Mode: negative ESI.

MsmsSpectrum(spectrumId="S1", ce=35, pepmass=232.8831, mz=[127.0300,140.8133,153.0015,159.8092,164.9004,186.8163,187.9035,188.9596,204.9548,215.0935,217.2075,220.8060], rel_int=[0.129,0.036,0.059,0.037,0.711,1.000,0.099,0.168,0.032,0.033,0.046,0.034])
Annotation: Likely inorganic or metal-containing ion. Estimated probability 0.65. RT 10.6 min.

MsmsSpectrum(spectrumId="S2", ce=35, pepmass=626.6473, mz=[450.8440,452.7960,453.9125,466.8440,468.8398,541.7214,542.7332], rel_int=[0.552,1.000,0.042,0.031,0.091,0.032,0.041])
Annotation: Likely inorganic or metal-containing ion. Estimated probability 0.65. RT 10.7 min.

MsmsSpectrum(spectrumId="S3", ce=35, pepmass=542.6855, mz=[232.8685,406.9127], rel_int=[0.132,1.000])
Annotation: Likely inorganic or metal-containing ion. Estimated probability 0.65. RT 10.7 min.

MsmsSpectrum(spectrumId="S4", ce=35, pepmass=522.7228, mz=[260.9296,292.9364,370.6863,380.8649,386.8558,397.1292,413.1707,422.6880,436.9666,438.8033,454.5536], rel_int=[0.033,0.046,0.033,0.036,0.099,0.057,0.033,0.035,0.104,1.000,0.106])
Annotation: Likely inorganic or metal-containing ion. Estimated probability 0.65. RT 10.8 min.

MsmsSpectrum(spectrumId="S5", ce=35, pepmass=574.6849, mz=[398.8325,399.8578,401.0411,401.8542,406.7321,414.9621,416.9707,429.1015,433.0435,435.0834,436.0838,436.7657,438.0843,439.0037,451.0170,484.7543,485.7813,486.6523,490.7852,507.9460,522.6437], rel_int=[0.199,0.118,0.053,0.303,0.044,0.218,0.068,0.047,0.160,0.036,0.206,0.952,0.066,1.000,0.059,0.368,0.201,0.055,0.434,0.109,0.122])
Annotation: Likely inorganic or metal-containing ion. Estimated probability 0.65. RT 10.8 min.

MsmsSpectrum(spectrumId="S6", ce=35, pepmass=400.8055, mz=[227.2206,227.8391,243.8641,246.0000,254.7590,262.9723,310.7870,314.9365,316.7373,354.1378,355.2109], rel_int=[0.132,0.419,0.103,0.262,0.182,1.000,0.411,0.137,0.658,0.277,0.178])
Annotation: Likely inorganic or metal-containing ion. Estimated probability 0.65. RT 10.8 min.

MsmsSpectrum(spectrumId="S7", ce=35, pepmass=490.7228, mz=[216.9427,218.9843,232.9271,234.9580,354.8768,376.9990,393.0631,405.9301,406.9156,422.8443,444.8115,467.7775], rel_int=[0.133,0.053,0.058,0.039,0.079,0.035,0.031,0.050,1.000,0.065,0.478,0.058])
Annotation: Likely inorganic or metal-containing ion. Estimated probability 0.65. RT 10.8 min.

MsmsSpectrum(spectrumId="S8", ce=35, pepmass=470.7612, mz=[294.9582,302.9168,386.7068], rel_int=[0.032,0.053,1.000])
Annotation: Likely inorganic or metal-containing ion. Estimated probability 0.65. RT 10.8 min.

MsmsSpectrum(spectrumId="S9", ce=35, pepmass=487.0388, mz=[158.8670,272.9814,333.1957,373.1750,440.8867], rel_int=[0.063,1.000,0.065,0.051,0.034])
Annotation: Likely inorganic or metal-containing ion. Estimated probability 0.65. RT 10.5 min.

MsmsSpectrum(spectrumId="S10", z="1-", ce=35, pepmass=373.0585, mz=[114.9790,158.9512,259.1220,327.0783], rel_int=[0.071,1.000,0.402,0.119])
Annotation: Likely inorganic or metal-containing ion. Estimated probability 0.65. RT 10.4 min.

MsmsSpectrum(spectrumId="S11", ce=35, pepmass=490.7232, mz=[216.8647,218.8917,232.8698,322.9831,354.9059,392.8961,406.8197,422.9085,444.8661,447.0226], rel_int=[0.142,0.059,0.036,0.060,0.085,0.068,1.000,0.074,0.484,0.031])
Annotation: Likely inorganic or metal-containing ion. Estimated probability 0.65. RT 10.7 min.

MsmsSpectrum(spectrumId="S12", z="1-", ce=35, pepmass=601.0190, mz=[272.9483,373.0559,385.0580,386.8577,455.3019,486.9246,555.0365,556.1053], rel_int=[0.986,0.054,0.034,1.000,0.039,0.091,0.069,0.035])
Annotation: Likely inorganic or metal-containing ion. Estimated probability 0.65. RT 10.4 min.

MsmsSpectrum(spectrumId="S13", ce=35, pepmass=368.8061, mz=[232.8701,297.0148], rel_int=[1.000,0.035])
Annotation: Likely inorganic or metal-containing ion. Estimated probability 0.65. RT 10.7 min.

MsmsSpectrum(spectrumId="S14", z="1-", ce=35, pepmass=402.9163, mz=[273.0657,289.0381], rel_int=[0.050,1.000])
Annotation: Likely inorganic or metal-containing ion. A better scan would help confirm this. Estimated probability 0.78. RT 10.4 min.

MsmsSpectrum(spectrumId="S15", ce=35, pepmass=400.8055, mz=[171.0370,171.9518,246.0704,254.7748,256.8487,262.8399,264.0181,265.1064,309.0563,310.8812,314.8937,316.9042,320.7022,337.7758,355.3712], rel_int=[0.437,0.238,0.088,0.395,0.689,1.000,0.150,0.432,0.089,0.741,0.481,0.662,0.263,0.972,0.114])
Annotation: Likely inorganic or metal-containing ion. Estimated probability 0.65. RT 10.7 min.

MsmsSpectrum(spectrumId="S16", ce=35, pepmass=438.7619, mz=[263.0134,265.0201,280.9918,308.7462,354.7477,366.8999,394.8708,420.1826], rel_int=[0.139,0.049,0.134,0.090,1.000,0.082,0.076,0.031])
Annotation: Likely inorganic or metal-containing ion. Estimated probability 0.65. RT 10.8 min.

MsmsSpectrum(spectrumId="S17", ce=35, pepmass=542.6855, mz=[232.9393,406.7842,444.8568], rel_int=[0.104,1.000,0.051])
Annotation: Likely inorganic or metal-containing ion. Estimated probability 0.65. RT 10.6 min.

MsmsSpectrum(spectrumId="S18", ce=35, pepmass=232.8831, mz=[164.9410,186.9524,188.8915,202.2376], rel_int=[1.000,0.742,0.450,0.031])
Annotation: Likely inorganic or metal-containing ion. Estimated probability 0.65. RT 10.6 min.

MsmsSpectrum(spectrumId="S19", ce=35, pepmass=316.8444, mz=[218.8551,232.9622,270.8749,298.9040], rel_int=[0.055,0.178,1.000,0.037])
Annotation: Likely inorganic or metal-containing ion. Estimated probability 0.65. RT 10.6 min.

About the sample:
Listed for the study as a whole: Petroselinum crispum, blank sample
Instrument: LTQ-FT (Thermo Fisher Scientific)
Run details: treatment: cultivation shelf grown; organism: Petroselinum crispum; cultivar: Paramount; tissue: root
Dataset: LC-MS analysis of parsley
Accession: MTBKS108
